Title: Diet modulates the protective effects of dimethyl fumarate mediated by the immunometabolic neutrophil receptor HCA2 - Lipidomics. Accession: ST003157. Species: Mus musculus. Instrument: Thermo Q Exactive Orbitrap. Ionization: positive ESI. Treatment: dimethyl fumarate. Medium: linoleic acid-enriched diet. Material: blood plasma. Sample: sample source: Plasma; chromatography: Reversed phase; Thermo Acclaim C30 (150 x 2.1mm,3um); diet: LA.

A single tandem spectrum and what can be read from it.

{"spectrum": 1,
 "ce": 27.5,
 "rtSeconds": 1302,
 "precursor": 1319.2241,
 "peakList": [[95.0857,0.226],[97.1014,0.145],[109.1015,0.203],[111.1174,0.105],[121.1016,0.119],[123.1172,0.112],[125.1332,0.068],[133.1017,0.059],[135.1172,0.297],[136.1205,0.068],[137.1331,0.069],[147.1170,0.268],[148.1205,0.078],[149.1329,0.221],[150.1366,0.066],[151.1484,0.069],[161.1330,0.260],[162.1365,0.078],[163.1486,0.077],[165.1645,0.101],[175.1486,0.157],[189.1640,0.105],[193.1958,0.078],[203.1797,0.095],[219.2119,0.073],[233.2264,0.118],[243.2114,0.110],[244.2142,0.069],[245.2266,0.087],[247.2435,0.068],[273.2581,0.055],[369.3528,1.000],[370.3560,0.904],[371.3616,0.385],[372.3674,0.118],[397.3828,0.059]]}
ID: A weak lead: CE 18:1, C45H78O2, [2M+NH4]+. This ion alone may not settle the call. (p = 0.53)
